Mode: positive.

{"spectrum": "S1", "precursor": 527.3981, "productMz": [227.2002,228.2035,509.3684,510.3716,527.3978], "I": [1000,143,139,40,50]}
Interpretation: Tentative composition C26H56NO9+. The selected precursor is its M+1 isotope peak. Elutes at 6.3 min.

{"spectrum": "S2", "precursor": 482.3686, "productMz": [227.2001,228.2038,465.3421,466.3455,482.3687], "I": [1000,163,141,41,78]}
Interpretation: Mass differences fit NH3 to 465.3421. Main product ions: 465.3421 C24H49O8+, 227.2001 C14H27O2+. [M+NH4]+ of C24H48O8; probably CCCCCCCCCCCC(=O)OCCOCCOCCOCCOCCOCCO or a near isomer. Elutes at 6.3 min.
Candidates for C24H48O8 [M+NH4]+, with the chance of each: CCCCCCCCCCCC(=O)OCCOCCOCCOCCOCCOCCO (0.77); not listed (0.23)

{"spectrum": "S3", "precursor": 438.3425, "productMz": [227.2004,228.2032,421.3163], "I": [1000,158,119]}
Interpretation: Mass differences fit NH3 to 421.3163. Fragments: 421.3163 C22H45O7+, 227.2004 C14H27O2+. [M+NH4]+ of C22H44O7; probably CCCCCCCCCCCC(=O)OCCOCCOCCOCCOCCO or a near isomer. Elutes at 6.3 min.
Candidates for C22H44O7 [M+NH4]+, with the chance of each: CCCCCCCCCCCC(=O)OCCOCCOCCOCCOCCO (0.75); not listed (0.25)

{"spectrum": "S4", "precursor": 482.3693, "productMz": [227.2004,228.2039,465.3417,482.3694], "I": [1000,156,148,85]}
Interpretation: Mass differences fit NH3 to 465.3417. Assigned ions: 465.3417 C24H49O8+, 227.2004 C14H27O2+. [M+NH4]+ of C24H48O8; probably CCCCCCCCCCCC(=O)OCCOCCOCCOCCOCCOCCO or a near isomer. Elutes at 6.3 min.
Candidates for C24H48O8 [M+NH4]+, with the chance of each: CCCCCCCCCCCC(=O)OCCOCCOCCOCCOCCOCCO (0.77); not listed (0.23)

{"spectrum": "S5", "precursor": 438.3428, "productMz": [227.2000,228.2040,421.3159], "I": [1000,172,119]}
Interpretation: Mass differences fit NH3 to 421.3159. Fragments: 421.3159 C22H45O7+, 227.2000 C14H27O2+. [M+NH4]+ of C22H44O7; probably CCCCCCCCCCCC(=O)OCCOCCOCCOCCOCCO or a near isomer. Elutes at 6.3 min.
Candidates for C22H44O7 [M+NH4]+, with the chance of each: CCCCCCCCCCCC(=O)OCCOCCOCCOCCOCCO (0.75); not listed (0.25)

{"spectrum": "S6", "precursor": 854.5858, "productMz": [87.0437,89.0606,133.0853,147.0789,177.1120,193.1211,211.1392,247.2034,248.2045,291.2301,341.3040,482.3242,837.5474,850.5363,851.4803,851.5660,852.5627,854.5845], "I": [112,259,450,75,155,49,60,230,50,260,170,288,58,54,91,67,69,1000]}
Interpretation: Tentative composition C43H84NO15+. This scan alone may not settle the call. Elutes at 6.3 min.

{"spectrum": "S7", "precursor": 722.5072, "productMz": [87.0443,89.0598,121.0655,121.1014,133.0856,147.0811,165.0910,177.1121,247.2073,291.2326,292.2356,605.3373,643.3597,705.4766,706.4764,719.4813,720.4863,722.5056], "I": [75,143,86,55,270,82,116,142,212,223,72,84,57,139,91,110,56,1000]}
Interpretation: Assigned ions: 705.4766 C37H69O12+, 177.1121 C8H17O4+, 165.0910 C10H13O2+, 133.0856 C6H13O3+, 121.0655 C8H9O+, 89.0598 C4H9O2+. [M+NH4]+ of C37H68O12; a weak lead is CCCCCCCCCc1ccc(OCCOCCOCCOCCOCCOCCOCCOCCOCCOCCOCCO)cc1 or something close to it. Elutes at 6.3 min.
Candidates for C37H68O12 [M+NH4]+, with the chance of each: CCCCCCCCCc1ccc(OCCOCCOCCOCCOCCOCCOCCOCCOCCOCCOCCO)cc1 (0.31); CCCCCCC(C)(C)c1ccc(OCCOCCOCCOCCOCCOCCOCCOCCOCCOCCOCCO)cc1 (0.07); CCC(C)CCC(CC)c1ccc(OCCOCCOCCOCCOCCOCCOCCOCCOCCOCCOCCO)cc1 (0.05); CCCCCC(C)(CC)c1ccc(OCCOCCOCCOCCOCCOCCOCCOCCOCCOCCOCCO)cc1 (0.03); not listed (0.54)

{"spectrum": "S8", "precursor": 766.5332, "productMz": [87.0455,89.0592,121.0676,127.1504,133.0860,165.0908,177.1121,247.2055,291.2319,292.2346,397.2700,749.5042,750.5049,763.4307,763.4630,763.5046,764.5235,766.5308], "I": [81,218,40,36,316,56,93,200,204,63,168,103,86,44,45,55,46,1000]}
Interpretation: Mass differences fit NH3 to 749.5042. Fragment formulas: 749.5042 C39H73O13+, 291.2319 C19H31O2+, 247.2055 C17H27O+, 177.1121 C8H17O4+, 133.0860 C6H13O3+, 89.0592 C4H9O2+. Tentative composition C39H76NO13+. Elutes at 6.3 min.
Candidates for C39H72O13 [M+NH4]+, with the chance of each: CCCCCCCCCc1ccc(OCCOCCOCCOCCOCCOCCOCCOCCOCCOCCOCCOCCO)cc1 (0.48); not listed (0.52)

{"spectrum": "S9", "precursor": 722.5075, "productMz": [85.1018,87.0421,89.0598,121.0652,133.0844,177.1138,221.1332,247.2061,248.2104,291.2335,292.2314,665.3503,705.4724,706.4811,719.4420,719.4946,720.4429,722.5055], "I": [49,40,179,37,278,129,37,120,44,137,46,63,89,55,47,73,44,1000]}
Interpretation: Peaks explained: 247.2061 C17H27O+, 89.0598 C4H9O2+, 85.1018 C6H13+. Tentative composition C37H72NO12+. Elutes at 6.3 min.

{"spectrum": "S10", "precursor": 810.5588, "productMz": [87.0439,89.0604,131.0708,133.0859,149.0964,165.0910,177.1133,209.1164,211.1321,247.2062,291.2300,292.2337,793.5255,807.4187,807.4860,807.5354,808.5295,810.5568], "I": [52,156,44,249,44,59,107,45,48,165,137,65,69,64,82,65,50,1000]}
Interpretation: Tentative composition C41H80NO14+. This scan alone may not settle the call. Elutes at 6.3 min.

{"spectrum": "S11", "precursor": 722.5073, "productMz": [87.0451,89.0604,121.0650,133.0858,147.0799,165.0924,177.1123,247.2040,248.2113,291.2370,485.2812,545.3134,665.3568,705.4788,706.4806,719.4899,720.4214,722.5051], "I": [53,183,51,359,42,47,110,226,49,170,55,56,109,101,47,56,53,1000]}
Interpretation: Mass differences fit NH3 to 705.4788. Fragment formulas: 705.4788 C37H69O12+, 177.1123 C8H17O4+, 133.0858 C6H13O3+, 89.0604 C4H9O2+. [M+NH4]+ of C37H68O12; best candidate, uncertain: CCCCCCCCCc1ccc(OCCOCCOCCOCCOCCOCCOCCOCCOCCOCCOCCO)cc1. Elutes at 6.4 min.

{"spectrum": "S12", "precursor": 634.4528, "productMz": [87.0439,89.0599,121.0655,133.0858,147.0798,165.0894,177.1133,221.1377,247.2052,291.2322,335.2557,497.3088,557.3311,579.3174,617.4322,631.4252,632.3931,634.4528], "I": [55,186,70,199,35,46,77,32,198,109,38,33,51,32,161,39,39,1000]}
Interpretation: Peaks explained: 247.2052 C17H27O+, 133.0858 C6H13O3+. [M+NH4]+ of C33H60O10; best candidate, uncertain: Nonoxynol-9, CCCCCCCCCc1ccc(OCCOCCOCCOCCOCCOCCOCCOCCOCCO)cc1. Elutes at 6.4 min.
Candidates for C33H60O10 [M+NH4]+, with the chance of each: Nonoxynol-9, CCCCCCCCCc1ccc(OCCOCCOCCOCCOCCOCCOCCOCCOCCO)cc1 (0.66); CCC(C)CC(C)(CC)c1ccc(OCCOCCOCCOCCOCCOCCOCCOCCOCCO)cc1 (0.05); CCC(C)CCC(CC)c1ccc(OCCOCCOCCOCCOCCOCCOCCOCCOCCO)cc1 (0.05); CCCCCCC(C)(C)c1ccc(OCCOCCOCCOCCOCCOCCOCCOCCOCCO)cc1 (0.03); not listed (0.21)

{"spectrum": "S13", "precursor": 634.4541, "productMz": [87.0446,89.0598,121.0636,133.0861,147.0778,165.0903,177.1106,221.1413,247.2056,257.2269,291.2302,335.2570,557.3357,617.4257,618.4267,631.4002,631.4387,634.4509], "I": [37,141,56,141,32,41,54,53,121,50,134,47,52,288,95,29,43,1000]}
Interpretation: Mass differences fit NH3 to 617.4257. Fragment formulas: 617.4257 C33H61O10+, 89.0598 C4H9O2+. [M+NH4]+ of C33H60O10; best candidate, uncertain: Nonoxynol-9, CCCCCCCCCc1ccc(OCCOCCOCCOCCOCCOCCOCCOCCOCCO)cc1. Class: Phenol ethers. Elutes at 6.4 min.
Candidates for C33H60O10 [M+NH4]+, with the chance of each: Nonoxynol-9, CCCCCCCCCc1ccc(OCCOCCOCCOCCOCCOCCOCCOCCOCCO)cc1 (0.51); CCC(C)CCC(CC)c1ccc(OCCOCCOCCOCCOCCOCCOCCOCCOCCO)cc1 (0.07); CCC(C)CC(C)(CC)c1ccc(OCCOCCOCCOCCOCCOCCOCCOCCOCCO)cc1 (0.06); CCCCCCC(C)(C)c1ccc(OCCOCCOCCOCCOCCOCCOCCOCCOCCO)cc1 (0.05); not listed (0.31)

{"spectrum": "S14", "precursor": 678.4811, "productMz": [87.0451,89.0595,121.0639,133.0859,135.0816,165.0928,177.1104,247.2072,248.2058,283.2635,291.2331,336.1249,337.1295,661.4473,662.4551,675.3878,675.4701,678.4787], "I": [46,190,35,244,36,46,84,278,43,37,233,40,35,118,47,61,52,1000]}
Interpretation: Tentative composition C35H68NO11+. This scan alone may not settle the call. Elutes at 6.4 min.

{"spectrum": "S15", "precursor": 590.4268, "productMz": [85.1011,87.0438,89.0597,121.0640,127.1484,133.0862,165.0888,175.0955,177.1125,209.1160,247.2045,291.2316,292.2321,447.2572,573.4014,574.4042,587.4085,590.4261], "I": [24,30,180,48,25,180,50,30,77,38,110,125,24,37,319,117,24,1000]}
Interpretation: Fragment formulas: 291.2316 C19H31O2+, 247.2045 C17H27O+, 121.0640 C8H9O+. Tentative composition C31H60NO9+. Elutes at 6.4 min.

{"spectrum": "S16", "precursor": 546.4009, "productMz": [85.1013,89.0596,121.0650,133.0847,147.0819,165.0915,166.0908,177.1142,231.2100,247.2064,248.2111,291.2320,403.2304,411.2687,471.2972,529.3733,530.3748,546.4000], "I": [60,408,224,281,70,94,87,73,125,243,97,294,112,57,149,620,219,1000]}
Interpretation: Mass differences fit NH3 to 529.3733. Peaks explained: 529.3733 C29H53O8+, 291.2320 C19H31O2+, 231.2100 C17H27+, 121.0650 C8H9O+. [M+NH4]+ of C29H52O8; a weak lead is CCCCCCCCCc1ccc(OCCOCCOCCOCCOCCOCCOCCO)cc1 or something close to it. Elutes at 6.4 min.
Candidates for C29H52O8 [M+NH4]+, with the chance of each: CCCCCCC(C)(C)c1ccc(OCCOCCOCCOCCOCCOCCOCCO)cc1 (0.21); CCCCCCCCCc1ccc(OCCOCCOCCOCCOCCOCCOCCO)cc1 (0.12); not listed (0.67)

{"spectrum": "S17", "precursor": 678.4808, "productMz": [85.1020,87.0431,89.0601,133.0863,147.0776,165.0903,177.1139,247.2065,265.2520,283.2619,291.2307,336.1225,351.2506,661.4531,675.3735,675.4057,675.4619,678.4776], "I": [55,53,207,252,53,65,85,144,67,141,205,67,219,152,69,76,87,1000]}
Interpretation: Mass differences fit NH3 to 661.4531. Tentative composition C35H68NO11+. This scan alone may not settle the call. Elutes at 6.4 min.

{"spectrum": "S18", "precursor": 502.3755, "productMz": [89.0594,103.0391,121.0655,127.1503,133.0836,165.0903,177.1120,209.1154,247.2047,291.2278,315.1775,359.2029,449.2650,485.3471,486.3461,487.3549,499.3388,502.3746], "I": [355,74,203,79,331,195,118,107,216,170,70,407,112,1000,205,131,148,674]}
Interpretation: Mass differences fit NH3 to 485.3471. Tentative composition C27H52NO7+. This scan alone may not settle the call. Elutes at 6.4 min.
Candidates for C27H48O7 [M+NH4]+, with the chance of each: CCCCCCCCCc1ccc(OCCOCCOCCOCCOCCOCCO)cc1 (0.27); CCCCCCCCCc1ccccc1OCCOCCOCCOCCOCCOCCO (0.21); not listed (0.52)

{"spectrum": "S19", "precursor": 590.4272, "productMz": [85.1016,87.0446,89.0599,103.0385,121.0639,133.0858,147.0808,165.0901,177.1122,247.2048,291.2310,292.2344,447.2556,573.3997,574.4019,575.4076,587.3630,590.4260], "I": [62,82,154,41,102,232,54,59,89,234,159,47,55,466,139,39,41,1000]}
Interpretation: Mass differences fit NH3 to 573.3997. Fragments: 573.3997 C31H57O9+, 291.2310 C19H31O2+, 247.2048 C17H27O+, 121.0639 C8H9O+. [M+NH4]+ of C31H56O9; a weak lead is CCCCCCCCCc1ccc(OCCOCCOCCOCCOCCOCCOCCOCCO)cc1 or something close to it. Elutes at 6.4 min.
Candidates for C31H56O9 [M+NH4]+, with the chance of each: CCCCCCC(C)(C)c1ccc(OCCOCCOCCOCCOCCOCCOCCOCCO)cc1 (0.19); CCCCCCCCCc1ccc(OCCOCCOCCOCCOCCOCCOCCOCCO)cc1 (0.18); not listed (0.63)

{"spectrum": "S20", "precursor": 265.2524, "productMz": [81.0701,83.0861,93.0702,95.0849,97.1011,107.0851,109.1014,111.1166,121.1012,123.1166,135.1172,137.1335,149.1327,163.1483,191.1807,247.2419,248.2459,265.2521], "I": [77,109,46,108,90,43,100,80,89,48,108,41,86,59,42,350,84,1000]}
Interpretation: Mass differences fit H2O to 247.2419. Assigned ions: 247.2419 C18H31+, 135.1172 C10H15+, 95.0849 C7H11+, 83.0861 C6H11+. Ion formula C18H33O+; adduct and structure open. Elutes at 6.4 min.

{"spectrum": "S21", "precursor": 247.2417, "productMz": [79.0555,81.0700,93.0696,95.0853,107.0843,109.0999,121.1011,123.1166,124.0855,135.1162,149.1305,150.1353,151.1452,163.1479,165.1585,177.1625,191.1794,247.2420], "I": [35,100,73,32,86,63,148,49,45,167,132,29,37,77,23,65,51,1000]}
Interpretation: Mass differences fit C4H8 to 191.1794. Ion formula C18H31+; adduct and structure open. This scan alone may not settle the call. Elutes at 6.5 min.

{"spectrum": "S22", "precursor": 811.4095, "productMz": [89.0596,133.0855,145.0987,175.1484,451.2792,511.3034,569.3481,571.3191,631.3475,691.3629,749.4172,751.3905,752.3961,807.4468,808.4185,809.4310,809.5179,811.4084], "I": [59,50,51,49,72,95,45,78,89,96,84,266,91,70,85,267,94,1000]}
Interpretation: Mass differences fit C6H12O6 to 631.3475. Tentative composition C41H63O16+. This scan alone may not settle the call. Elutes at 6.5 min.

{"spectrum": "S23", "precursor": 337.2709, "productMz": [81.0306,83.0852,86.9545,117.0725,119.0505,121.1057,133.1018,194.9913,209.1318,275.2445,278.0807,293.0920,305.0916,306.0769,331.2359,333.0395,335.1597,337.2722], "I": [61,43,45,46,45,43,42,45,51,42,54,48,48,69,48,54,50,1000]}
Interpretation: Ion formula C19H38NaO3+; adduct and structure open. Another ion of the same compound would help confirm this. Elutes at 6.5 min.

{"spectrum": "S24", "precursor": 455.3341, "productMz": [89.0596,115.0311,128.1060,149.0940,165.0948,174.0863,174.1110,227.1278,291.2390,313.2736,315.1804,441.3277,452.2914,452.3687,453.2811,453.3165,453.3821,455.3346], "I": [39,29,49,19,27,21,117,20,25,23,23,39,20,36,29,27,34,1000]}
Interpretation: By mass alone: 89.0596 C4H9O2+. Commonly read as 89.0596 (polyethylene glycol unit), though other structures fit. No formula scored well. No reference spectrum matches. Elutes at 6.5 min.

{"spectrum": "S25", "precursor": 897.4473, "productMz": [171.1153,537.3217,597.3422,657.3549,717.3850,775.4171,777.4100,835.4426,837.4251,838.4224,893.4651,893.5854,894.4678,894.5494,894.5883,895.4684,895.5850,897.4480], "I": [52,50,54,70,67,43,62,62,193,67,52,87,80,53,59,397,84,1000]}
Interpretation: Mass differences fit C2H4O2 to 837.4251, C6H12O6 to 717.3850. Tentative composition C43H70NaO18+. This scan alone may not settle the call. Elutes at 6.5 min.

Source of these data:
Sample origin: Homo sapiens
Mass spectrometer: maXis
Preparation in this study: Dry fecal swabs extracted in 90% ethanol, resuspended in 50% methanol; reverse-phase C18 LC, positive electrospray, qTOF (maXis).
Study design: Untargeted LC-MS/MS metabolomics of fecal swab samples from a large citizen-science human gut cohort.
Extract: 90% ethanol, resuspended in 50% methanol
Material: feces
Clinical group: healthy
Dataset: AmericanGut3K dataset
